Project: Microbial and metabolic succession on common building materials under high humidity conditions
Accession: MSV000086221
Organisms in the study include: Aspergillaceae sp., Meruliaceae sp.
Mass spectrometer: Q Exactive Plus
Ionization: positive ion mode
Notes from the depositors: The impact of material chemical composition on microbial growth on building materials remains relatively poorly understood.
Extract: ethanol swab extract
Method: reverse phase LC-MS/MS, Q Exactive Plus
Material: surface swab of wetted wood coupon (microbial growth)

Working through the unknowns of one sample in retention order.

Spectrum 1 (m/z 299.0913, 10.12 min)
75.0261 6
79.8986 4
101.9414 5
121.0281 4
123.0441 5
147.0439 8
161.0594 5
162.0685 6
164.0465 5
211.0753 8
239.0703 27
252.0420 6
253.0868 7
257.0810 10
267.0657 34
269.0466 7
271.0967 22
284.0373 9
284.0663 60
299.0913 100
Ion C17H15O5+, likely [M+H]+ of C17H14O5; structure open. Estimated probability 0.74.
Peaks:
  121.0281 C7H5O2+ loss of C10H10O3
  123.0441 C7H7O2+ loss of C10H8O3
  147.0439 C9H7O2+ loss of C8H8O3
  161.0594 C10H9O2+ loss of C7H6O3
  211.0753 C14H11O2+ loss of C3H4O3
  239.0703 C15H11O3+ loss of C2H4O2
  257.0810 C15H13O4+ loss of C2H2O
  267.0657 C16H11O4+ loss of CH4O
  271.0967 C16H15O4+ loss of CO
  299.0913 precursor
Ranked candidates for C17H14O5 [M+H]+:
  11% COc1cc(-c2coc3ccccc3c2=O)c(OC)cc1O (in silico)
  5% 3-(2-hydroxy-4,5-dimethoxyphenyl)chromen-4-one, COc1cc(O)c(-c2coc3ccccc3c2=O)cc1OC
  3% COc1cc(OC)c(-c2coc3ccccc3c2=O)cc1O (in silico)
  81% not listed

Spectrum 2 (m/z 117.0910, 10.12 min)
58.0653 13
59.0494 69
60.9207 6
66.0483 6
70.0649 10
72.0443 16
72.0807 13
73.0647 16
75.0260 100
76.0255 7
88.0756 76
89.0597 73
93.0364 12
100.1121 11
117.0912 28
Possibly a dimer of the ion at 59.0494. Precursor loses C2H4 to 89.0597. By mass alone: 89.0597 C4H9O2+, 88.0756 C4H10NO+, 73.0647 C4H9O+, 72.0807 C4H10N+, 72.0443 C3H6NO+, 70.0649 C4H8N+, 59.0494 C3H7O+, 58.0653 C3H8N+. Often a marker: 89.0597 (polyethylene glycol unit); isomers are possible.

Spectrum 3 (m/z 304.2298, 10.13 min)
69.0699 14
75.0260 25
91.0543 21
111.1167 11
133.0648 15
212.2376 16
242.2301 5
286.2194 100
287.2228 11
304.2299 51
Precursor loses H2O to 286.2194. Tentative formulas, best first: C16H34NO2S+ (83% of fragment height). If right, neutral C16H33NO2S, [M+H]+. Under C16H34NO2S+: peaks explained: 286.2194 C16H32NOS+, 212.2376 C14H30N+, 111.1167 C8H15+, 91.0543 C7H7+, 75.0260 C3H7S+, 69.0699 C5H9+.

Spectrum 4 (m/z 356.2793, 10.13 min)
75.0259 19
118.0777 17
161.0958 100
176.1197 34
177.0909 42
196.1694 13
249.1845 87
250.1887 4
Tentatively 1,4-bis(2-tert-butylperoxypropan-2-yl)benzene, CC(C)(C)OOC(C)(C)c1ccc(C(C)(C)OOC(C)(C)C)cc1 (C20H34O4, [M+NH4]+). Estimated probability 0.56.
Peaks:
  118.0777 C9H10+•
  161.0958 C11H13O+ loss of C9H25NO3
  176.1197 C12H16O+•
  177.0909 C11H13O2+ loss of C9H25NO2
  196.1694 C12H22NO+ loss of C8H16O3
Ranked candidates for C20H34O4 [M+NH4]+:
  56% 1,4-bis(2-tert-butylperoxypropan-2-yl)benzene, CC(C)(C)OOC(C)(C)c1ccc(C(C)(C)OOC(C)(C)C)cc1
  44% not listed

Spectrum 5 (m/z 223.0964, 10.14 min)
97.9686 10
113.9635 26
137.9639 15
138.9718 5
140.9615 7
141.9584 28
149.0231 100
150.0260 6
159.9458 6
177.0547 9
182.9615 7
Tentatively Diethyl phthalate, CCOC(=O)c1ccccc1C(=O)OCC (C12H14O4, [M+H]+). Estimated probability 0.63.
Peaks:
  149.0231 C8H5O3+ loss of C4H10O
  177.0547 C10H9O3+ loss of C2H6O
Ranked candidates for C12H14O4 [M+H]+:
  63% Diethyl phthalate, CCOC(=O)c1ccccc1C(=O)OCC
  37% not listed

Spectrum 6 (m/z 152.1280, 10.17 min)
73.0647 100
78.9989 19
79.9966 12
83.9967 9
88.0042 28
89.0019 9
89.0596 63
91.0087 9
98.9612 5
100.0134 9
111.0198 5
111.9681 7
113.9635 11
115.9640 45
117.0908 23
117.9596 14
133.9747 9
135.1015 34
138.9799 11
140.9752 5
Tentatively 2-(2-Ethoxyethoxy)ethanol, CCOCCOCCO (C6H14O3, [M+NH4]+). Class: Organooxygen compounds. Estimated probability 0.67.
Peaks:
  73.0647 C4H9O+ loss of C2H9NO2
  89.0596 C4H9O2+ loss of C2H9NO
  117.0908 C6H13O2+ loss of H2O + NH3
  135.1015 C6H15O3+ loss of NH3
Ranked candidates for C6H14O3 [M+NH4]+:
  67% 2-(2-Ethoxyethoxy)ethanol, CCOCCOCCO
  33% not listed

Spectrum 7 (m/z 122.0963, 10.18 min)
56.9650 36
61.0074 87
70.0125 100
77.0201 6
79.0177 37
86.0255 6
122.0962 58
Ion formula probably C8H12N+. This ion alone may not settle the call. Much of the strong signal is not assigned to this ion.

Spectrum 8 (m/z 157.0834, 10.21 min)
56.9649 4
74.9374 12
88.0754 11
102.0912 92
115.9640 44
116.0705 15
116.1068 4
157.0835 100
Ion formula probably C6H14NaO3+. Much of the strong signal is not assigned to this ion.

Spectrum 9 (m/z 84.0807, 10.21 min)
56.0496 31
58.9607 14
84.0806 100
Composition C5H10N+; not identified further. A better scan would help confirm this. Estimated probability 0.98.
Peaks:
  56.0496 C3H6N+ loss of C2H4
  84.0806 precursor
Ranked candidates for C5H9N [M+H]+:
  14% Pentanenitrile, CCCCC#N
  7% 2-Methylbutyronitrile, CCC(C)C#N
  79% not listed

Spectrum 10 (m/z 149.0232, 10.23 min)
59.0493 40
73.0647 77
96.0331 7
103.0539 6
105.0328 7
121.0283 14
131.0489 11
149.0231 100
Composition C8H5O3+; not identified further. Possibly formed in the source.

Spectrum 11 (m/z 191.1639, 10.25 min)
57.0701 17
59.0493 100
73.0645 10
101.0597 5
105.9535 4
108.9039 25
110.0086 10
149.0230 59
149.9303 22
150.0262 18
Ion C10H23O3+, likely [M+H]+ of C10H22O3; structure open. Much of the strong signal is not assigned to this ion.

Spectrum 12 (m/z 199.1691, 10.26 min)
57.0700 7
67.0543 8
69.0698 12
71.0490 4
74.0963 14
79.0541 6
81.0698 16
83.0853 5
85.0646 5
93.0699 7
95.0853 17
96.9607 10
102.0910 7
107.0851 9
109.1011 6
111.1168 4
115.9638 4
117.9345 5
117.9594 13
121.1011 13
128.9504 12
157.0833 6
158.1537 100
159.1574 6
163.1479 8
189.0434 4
Ion C12H23O2+, likely [M+H]+ of C12H22O2; structure open. Much of the strong signal is not assigned to this ion.

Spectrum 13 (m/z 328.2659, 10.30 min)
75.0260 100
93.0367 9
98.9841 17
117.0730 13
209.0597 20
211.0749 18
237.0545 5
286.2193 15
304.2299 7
Ion formula probably C19H38NOS+. A better scan would help confirm this. Estimated probability 0.74.
Peaks:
  75.0260 C3H7S+
  93.0367 C3H9OS+
  117.0730 C6H13S+
  286.2193 C16H32NOS+ loss of C3H6

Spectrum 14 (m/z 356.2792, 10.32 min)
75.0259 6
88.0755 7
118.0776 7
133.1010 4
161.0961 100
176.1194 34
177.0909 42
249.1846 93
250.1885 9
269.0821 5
Tentatively 1,4-bis(2-tert-butylperoxypropan-2-yl)benzene, CC(C)(C)OOC(C)(C)c1ccc(C(C)(C)OOC(C)(C)C)cc1 (C20H34O4, [M+NH4]+). Estimated probability 0.56.
Peaks:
  133.1010 C10H13+
  161.0961 C11H13O+ loss of C9H25NO3
  176.1194 C12H16O+•
  177.0909 C11H13O2+ loss of C9H25NO2
Ranked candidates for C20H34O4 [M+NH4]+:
  56% 1,4-bis(2-tert-butylperoxypropan-2-yl)benzene, CC(C)(C)OOC(C)(C)c1ccc(C(C)(C)OOC(C)(C)C)cc1
  44% not listed

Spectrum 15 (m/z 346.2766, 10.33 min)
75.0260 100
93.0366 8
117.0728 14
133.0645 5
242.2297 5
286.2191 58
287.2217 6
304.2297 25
Precursor loses C3H6 to 304.2297. Tentative formulas, best first: C19H40NO2S+ (80% of fragment height).

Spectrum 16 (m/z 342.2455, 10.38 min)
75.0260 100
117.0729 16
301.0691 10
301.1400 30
Ion formula probably C19H36NO2S+. A better scan would help confirm this. Estimated probability 0.81.
Peaks:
  75.0260 C3H7S+
  117.0729 C6H13S+
